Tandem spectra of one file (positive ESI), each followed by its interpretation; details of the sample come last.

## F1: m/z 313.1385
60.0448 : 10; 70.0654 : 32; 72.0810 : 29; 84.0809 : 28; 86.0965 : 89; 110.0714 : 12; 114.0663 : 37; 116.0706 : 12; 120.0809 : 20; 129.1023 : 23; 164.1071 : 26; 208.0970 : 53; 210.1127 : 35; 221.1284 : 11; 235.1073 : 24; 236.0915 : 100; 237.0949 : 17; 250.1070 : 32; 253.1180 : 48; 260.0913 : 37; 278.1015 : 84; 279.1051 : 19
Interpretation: Tentative composition C14H21N2O6+. It comes off at 2.0 min.
Peak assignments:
  60.0448 C2H6NO+
  70.0654 C4H8N+
  72.0810 C4H10N+
  84.0809 C5H10N+
  86.0965 C5H12N+
  120.0809 C8H10N+
  129.1023 C6H13N2O+
  164.1071 C10H14NO+
  208.0970 C11H14NO3+
  210.1127 C11H16NO3+
  221.1284 C12H17N2O2+ (loss of C2H4O4)
  235.1073 C12H15N2O3+ (loss of C2H6O3)
  236.0915 C12H14NO4+ (loss of C2H7NO2)
  250.1070 C13H16NO4+ (loss of CH5NO2)
  253.1180 C12H17N2O4+ (loss of C2H4O2)
  260.0913 C14H14NO4+ (loss of 2 H2O + NH3)
  278.1015 C14H16NO5+ (loss of H2O + NH3)

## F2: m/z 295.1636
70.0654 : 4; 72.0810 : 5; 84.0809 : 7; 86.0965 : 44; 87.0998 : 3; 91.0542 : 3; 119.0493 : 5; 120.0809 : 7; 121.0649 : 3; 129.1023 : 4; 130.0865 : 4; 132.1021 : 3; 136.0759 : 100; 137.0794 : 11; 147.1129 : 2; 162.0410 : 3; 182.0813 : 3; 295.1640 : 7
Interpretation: Likely Ile-Tyr, CCC(C)C(N)C(=O)NC(Cc1ccc(O)cc1)C(=O)O or a close isomer (C15H22N2O4, [M+H]+). Class: Carboxylic acids and derivatives. It comes off at 1.8 min.
Ranked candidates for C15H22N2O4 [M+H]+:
  H-Leu-Tyr-OH, CC(C)CC(N)C(=O)NC(Cc1ccc(O)cc1)C(=O)O (30%)
  Ile-Tyr, CCC(C)C(N)C(=O)NC(Cc1ccc(O)cc1)C(=O)O (6%)
  H-Tyr-Leu-OH, CC(C)CC(NC(=O)C(N)Cc1ccc(O)cc1)C(=O)O (6%)
  something else (58%)
Peak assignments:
  72.0810 C4H10N+
  84.0809 C5H10N+
  86.0965 C5H12N+
  119.0493 C8H7O+
  120.0809 C8H10N+
  129.1023 C6H13N2O+
  136.0759 C8H10NO+
  295.1640 precursor

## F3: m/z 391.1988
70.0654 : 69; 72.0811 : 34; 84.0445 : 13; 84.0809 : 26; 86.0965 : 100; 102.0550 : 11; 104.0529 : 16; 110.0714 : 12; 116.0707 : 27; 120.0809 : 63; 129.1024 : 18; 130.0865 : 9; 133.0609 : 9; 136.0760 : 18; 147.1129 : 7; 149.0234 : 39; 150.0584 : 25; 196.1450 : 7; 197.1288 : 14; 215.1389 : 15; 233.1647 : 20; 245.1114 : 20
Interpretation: Tentatively Gln-Leu-Met, CSCCC(NC(=O)C(CC(C)C)NC(=O)C(N)CCC(N)=O)C(=O)O or a related isomer (C16H30N4O5S, [M+H]+). Class: Polypeptides. It comes off at 1.8 min.
Ranked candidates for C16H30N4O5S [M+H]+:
  Gln-Leu-Met, CSCCC(NC(=O)C(CC(C)C)NC(=O)C(N)CCC(N)=O)C(=O)O (16%)
  Gln-Ile-Met, CCC(C)C(NC(=O)C(N)CCC(N)=O)C(=O)NC(CCSC)C(=O)O (14%)
  something else (70%)
Peak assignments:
  70.0654 C4H8N+
  72.0811 C4H10N+
  84.0445 C4H6NO+
  84.0809 C5H10N+
  86.0965 C5H12N+
  102.0550 C4H8NO2+
  104.0529 C4H10NS+
  110.0714 C5H8N3+
  116.0707 C5H10NO2+
  120.0809 C8H10N+
  129.1024 C6H13N2O+
  130.0865 C6H12NO2+
  133.0609 C4H9N2O3+
  136.0760 C8H10NO+
  147.1129 C6H15N2O2+
  149.0234 C8H5O3+
  150.0584 C5H12NO2S+
  196.1450 C10H18N3O+
  197.1288 C10H17N2O2+
  215.1389 C10H19N2O3+
  233.1647 C14H21N2O+

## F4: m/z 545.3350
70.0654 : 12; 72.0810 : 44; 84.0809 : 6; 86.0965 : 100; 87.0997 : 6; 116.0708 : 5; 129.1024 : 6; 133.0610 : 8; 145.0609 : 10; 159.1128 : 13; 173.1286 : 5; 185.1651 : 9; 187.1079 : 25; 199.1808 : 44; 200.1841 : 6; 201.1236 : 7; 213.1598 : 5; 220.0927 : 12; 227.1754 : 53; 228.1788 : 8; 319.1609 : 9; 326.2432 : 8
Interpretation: Fragments with one fitting formula: 86.0965 C5H12N+, 84.0809 C5H10N+, 72.0810 C4H10N+, 70.0654 C4H8N+. Often a marker: 86.0965 (leucine or isoleucine immonium); isomers are possible. Ranked ion formulas (unconfirmed): C27H50N2O7P+ (score 0.11, explains 90%). It comes off at 1.9 min.

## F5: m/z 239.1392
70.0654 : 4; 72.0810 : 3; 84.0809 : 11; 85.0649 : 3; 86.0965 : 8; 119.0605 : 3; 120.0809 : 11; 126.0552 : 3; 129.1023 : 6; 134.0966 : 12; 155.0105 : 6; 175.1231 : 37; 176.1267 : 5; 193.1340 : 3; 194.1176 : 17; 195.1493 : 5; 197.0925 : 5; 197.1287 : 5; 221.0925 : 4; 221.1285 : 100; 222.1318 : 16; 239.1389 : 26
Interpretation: Ion C12H19N2O3+, likely [M+H]+ of C12H18N2O3; structure open. It comes off at 1.9 min.
Peak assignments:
  84.0809 C5H10N+
  86.0965 C5H12N+
  120.0809 C8H10N+
  129.1023 C6H13N2O+
  134.0966 C9H12N+
  175.1231 C11H15N2+ (loss of CH2O2 + H2O)
  194.1176 C11H16NO2+ (loss of CH3NO)
  195.1493 C11H19N2O+ (loss of CO2)
  197.0925 C9H13N2O3+ (loss of C3H6)
  197.1287 C10H17N2O2+ (loss of C2H2O)
  221.1285 C12H17N2O2+ (loss of H2O)
  239.1389 precursor

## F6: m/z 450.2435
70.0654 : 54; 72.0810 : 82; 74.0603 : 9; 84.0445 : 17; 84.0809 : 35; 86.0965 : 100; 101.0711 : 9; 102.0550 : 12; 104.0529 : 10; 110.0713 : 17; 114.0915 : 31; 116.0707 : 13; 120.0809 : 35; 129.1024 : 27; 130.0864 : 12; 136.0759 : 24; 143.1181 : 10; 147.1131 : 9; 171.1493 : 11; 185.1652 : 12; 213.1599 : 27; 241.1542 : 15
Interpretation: Fragments with one fitting formula: 120.0809 C8H10N+, 116.0707 C5H10NO2+, 102.0550 C4H8NO2+, 101.0711 C4H9N2O+, 86.0965 C5H12N+, 84.0809 C5H10N+, 84.0445 C4H6NO+, 74.0603 C3H8NO+, 72.0810 C4H10N+, 70.0654 C4H8N+. Often a marker: 120.0809 (phenylalanine immonium), 86.0965 (leucine or isoleucine immonium), 84.0809 (lysine or pipecolate immonium); isomers are possible. It comes off at 1.8 min.

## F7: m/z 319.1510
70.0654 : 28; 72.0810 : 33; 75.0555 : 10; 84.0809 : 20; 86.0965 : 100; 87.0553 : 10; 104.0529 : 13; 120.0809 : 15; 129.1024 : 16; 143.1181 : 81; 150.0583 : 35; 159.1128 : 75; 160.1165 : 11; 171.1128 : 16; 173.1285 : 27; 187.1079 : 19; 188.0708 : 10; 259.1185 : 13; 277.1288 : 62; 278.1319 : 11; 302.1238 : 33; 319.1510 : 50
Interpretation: Tentative composition C13H23N2O7+. This spectrum alone may not be enough to confirm it. It comes off at 1.8 min.
Peak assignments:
  70.0654 C4H8N+
  72.0810 C4H10N+
  75.0555 C2H7N2O+
  84.0809 C5H10N+
  86.0965 C5H12N+
  87.0553 C3H7N2O+
  120.0809 C8H10N+
  129.1024 C6H13N2O+
  143.1181 C7H15N2O+
  159.1128 C7H15N2O2+
  171.1128 C8H15N2O2+
  173.1285 C8H17N2O2+
  187.1079 C8H15N2O3+
  188.0708 C11H10NO2+
  259.1185 C12H19O6+ (loss of CH4N2O)
  277.1288 C12H21O7+ (loss of CH2N2)
  302.1238 C13H20NO7+ (loss of NH3)
  319.1510 precursor

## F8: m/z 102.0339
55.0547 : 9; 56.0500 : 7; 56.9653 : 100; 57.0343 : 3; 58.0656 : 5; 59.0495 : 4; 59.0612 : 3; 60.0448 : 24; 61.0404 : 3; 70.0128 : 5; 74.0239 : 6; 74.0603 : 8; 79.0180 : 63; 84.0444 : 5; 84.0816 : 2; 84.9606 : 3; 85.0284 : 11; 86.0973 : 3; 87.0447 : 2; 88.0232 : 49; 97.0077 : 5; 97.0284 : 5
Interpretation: Unknown. It comes off at 1.9 min.

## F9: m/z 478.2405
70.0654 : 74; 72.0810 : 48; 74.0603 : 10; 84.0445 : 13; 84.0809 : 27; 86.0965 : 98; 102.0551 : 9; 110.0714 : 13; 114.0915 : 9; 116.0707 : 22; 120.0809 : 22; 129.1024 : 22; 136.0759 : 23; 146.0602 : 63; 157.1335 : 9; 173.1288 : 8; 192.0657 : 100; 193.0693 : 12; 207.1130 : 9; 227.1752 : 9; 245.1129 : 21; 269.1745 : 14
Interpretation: Fragments with one fitting formula: 120.0809 C8H10N+, 116.0707 C5H10NO2+, 102.0551 C4H8NO2+, 86.0965 C5H12N+, 84.0809 C5H10N+, 84.0445 C4H6NO+, 74.0603 C3H8NO+, 72.0810 C4H10N+, 70.0654 C4H8N+. Often a marker: 120.0809 (phenylalanine immonium), 86.0965 (leucine or isoleucine immonium), 84.0809 (lysine or pipecolate immonium); isomers are possible. It comes off at 2.0 min.

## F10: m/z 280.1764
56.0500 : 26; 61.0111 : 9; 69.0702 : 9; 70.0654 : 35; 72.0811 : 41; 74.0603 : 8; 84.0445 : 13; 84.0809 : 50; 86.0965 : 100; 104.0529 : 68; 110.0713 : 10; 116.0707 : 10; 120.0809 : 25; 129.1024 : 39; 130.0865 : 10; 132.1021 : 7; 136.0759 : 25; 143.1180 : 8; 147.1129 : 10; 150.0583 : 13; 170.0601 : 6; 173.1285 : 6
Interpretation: Tentative composition C12H26NO6+. This ion alone may not settle the call. It comes off at 1.9 min.
Peak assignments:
  56.0500 C3H6N+
  69.0702 C5H9+
  70.0654 C4H8N+
  72.0811 C4H10N+
  74.0603 C3H8NO+
  84.0445 C4H6NO+
  84.0809 C5H10N+
  86.0965 C5H12N+
  116.0707 C5H10NO2+
  120.0809 C8H10N+
  130.0865 C6H12NO2+
  132.1021 C6H14NO2+
  136.0759 C8H10NO+

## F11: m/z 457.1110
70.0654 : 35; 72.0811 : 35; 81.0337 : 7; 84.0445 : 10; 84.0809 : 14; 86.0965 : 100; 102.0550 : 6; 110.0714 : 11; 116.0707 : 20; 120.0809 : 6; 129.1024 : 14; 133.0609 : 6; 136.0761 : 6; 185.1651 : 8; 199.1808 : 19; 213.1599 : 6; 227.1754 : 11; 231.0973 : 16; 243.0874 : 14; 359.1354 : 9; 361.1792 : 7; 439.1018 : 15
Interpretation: Tentatively flavin mononucleotide, Cc1cc2nc3c(O)nc(=O)nc-3n(CC(O)C(O)C(O)COP(=O)(O)O)c2cc1C (C17H21N4O9P, [M+H]+). Class: Pteridines and derivatives. It comes off at 2.0 min.
Ranked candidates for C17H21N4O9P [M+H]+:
  flavin mononucleotide, Cc1cc2nc3c(O)nc(=O)nc-3n(CC(O)C(O)C(O)COP(=O)(O)O)c2cc1C (55%)
  Cc1cc2nc3c(=O)[nH]c(=O)nc-3n(CC(O)C(OP(=O)(O)O)C(O)CO)c2cc1C (11%)
  Cc1cc2nc3c(=O)[nH]c(=O)nc-3n(CC(O)C(O)C(CO)OP(=O)(O)O)c2cc1C (7%)
  Cc1ccc2c(nc3c(=O)[nH]c(=O)nc-3n2CC(O)C(O)C(O)COP(=O)(O)O)c1C (6%)
  Cc1cc2nc3c(=O)n(P(=O)(O)O)c(=O)nc-3n(CC(O)C(O)C(O)CO)c2cc1C (5%)
  something else (16%)
Peak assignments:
  70.0654 C4H8N+
  72.0811 C4H10N+
  81.0337 C5H5O+
  84.0445 C4H6NO+
  84.0809 C5H10N+
  86.0965 C5H12N+
  102.0550 C4H8NO2+
  110.0714 C5H8N3+
  116.0707 C5H10NO2+
  120.0809 C8H10N+
  129.1024 C6H13N2O+
  133.0609 C4H9N2O3+
  136.0761 C8H10NO+
  231.0973 C9H15N2O5+
  359.1354 C17H19N4O5+ (loss of H3PO4)
  439.1018 C17H20N4O8P+ (loss of H2O)

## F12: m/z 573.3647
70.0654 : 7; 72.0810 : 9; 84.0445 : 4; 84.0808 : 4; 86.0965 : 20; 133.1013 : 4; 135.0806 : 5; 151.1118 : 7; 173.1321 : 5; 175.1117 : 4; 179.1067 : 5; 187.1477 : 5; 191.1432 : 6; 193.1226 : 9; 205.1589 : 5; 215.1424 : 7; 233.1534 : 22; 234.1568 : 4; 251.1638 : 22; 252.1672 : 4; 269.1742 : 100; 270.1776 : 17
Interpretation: Fragments with one fitting formula: 86.0965 C5H12N+, 72.0810 C4H10N+, 70.0654 C4H8N+. Often a marker: 86.0965 (leucine or isoleucine immonium); isomers are possible. It comes off at 2.0 min.

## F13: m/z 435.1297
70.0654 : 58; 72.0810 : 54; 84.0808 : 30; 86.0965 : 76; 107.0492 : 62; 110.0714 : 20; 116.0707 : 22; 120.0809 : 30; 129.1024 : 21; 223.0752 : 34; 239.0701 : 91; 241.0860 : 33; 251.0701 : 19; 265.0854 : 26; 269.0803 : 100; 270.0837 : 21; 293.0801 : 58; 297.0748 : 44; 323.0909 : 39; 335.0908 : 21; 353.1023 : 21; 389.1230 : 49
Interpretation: Losses from the precursor: CH2O2 to 389.1230. Fragments with one fitting formula: 120.0809 C8H10N+, 116.0707 C5H10NO2+, 86.0965 C5H12N+, 84.0808 C5H10N+, 72.0810 C4H10N+, 70.0654 C4H8N+. Often a marker: 120.0809 (phenylalanine immonium), 86.0965 (leucine or isoleucine immonium), 84.0808 (lysine or pipecolate immonium); isomers are possible. Ranked ion formulas (unconfirmed): C22H19N4O6+ (score 0.15, explains 100%). It comes off at 1.8 min.

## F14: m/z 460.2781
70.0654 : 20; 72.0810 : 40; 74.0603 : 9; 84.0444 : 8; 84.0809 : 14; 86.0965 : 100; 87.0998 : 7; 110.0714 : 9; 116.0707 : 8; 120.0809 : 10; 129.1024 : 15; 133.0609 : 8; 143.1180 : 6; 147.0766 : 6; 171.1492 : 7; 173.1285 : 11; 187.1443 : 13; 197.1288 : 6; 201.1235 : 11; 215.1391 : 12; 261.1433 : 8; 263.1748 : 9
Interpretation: Ion C20H38N5O7+, likely [M+H]+ of C20H37N5O7; structure open. A better scan would help confirm this. It comes off at 1.9 min.
Peak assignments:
  70.0654 C4H8N+
  72.0810 C4H10N+
  74.0603 C3H8NO+
  84.0444 C4H6NO+
  84.0809 C5H10N+
  86.0965 C5H12N+
  110.0714 C5H8N3+
  116.0707 C5H10NO2+
  120.0809 C8H10N+
  129.1024 C6H13N2O+
  133.0609 C4H9N2O3+
  143.1180 C7H15N2O+
  147.0766 C5H11N2O3+
  171.1492 C9H19N2O+
  173.1285 C8H17N2O2+
  187.1443 C9H19N2O2+
  197.1288 C10H17N2O2+
  201.1235 C9H17N2O3+
  215.1391 C10H19N2O3+
  263.1748 C15H23N2O2+

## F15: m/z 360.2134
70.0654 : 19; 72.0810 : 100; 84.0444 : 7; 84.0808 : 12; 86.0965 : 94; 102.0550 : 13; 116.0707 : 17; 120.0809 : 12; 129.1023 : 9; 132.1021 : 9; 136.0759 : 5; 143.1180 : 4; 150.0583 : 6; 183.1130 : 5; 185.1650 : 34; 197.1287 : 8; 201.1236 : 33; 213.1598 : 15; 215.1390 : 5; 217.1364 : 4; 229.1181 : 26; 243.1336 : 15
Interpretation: Ion C16H30N3O6+, likely [M+H]+ of C16H29N3O6; structure open. It comes off at 2.0 min.
Ranked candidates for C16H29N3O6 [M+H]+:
  Val-Glu-Ile, CCC(C)C(NC(=O)C(CCC(=O)O)NC(=O)C(N)C(C)C)C(=O)O (7%)
  Glu-Val-Ile, CCC(C)C(NC(=O)C(NC(=O)C(N)CCC(=O)O)C(C)C)C(=O)O (3%)
  something else (90%)
Peak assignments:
  70.0654 C4H8N+
  72.0810 C4H10N+
  84.0444 C4H6NO+
  84.0808 C5H10N+
  86.0965 C5H12N+
  102.0550 C4H8NO2+
  116.0707 C5H10NO2+
  120.0809 C8H10N+
  129.1023 C6H13N2O+
  132.1021 C6H14NO2+
  136.0759 C8H10NO+
  143.1180 C7H15N2O+
  183.1130 C9H15N2O2+
  185.1650 C10H21N2O+
  197.1287 C10H17N2O2+
  201.1236 C9H17N2O3+
  213.1598 C11H21N2O2+
  215.1390 C10H19N2O3+
  229.1181 C10H17N2O4+
  243.1336 C11H19N2O4+

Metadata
Organism or sample type: Mus musculus
Mass spectrometer: Q-Exactive
Preparation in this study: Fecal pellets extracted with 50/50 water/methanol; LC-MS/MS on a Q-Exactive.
Extract: 50/50 water/methanol
Latitude and longitude as deposited: 32.84 N, 117.26 W
Cage: 4
Genotype: LDLR knockout
Medium: high-fat diet
Dose: 8 weeks
Treatment: room air control
Material: feces
Time: collection 1
Setting: On counter
Data set: Mouse Fecal Metabolites
Keywords: Mouse, Fecal, Feces
